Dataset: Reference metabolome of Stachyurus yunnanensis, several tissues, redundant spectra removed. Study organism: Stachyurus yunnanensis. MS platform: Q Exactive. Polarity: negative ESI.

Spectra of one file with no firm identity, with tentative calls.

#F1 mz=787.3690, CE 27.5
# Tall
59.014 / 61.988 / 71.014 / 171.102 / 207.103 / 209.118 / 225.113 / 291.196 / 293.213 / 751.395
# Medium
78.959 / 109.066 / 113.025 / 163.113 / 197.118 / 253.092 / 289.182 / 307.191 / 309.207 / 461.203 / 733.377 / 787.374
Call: Losses from the precursor: HCl to 751.395. Small ions: 163.113 C11H15O-, 113.025 C5H5O3-, 109.066 C7H9O-, 71.014 C3H3O2-, 59.014 C2H3O2-. No confident formula. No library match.

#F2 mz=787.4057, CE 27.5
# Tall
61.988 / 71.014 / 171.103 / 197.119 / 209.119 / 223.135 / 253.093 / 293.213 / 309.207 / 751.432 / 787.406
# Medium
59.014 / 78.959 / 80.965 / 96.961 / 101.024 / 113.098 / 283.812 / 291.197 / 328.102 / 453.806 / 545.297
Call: Losses from the precursor: HCl to 751.432. Small ions: 171.103 C9H15O3-, 113.098 C7H13O-, 101.024 C4H5O3-, 71.014 C3H3O2-, 59.014 C2H3O2-. No confident formula. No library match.

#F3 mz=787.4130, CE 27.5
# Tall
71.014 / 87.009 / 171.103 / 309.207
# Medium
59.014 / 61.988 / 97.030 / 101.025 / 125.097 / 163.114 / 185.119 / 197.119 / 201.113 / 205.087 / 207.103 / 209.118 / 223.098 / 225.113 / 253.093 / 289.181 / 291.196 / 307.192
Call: Small ions: 171.103 C9H15O3-, 163.114 C11H15O-, 101.025 C4H5O3-, 97.030 C5H5O2-, 87.009 C3H3O3-, 71.014 C3H3O2-, 59.014 C2H3O2-. No confident formula. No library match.
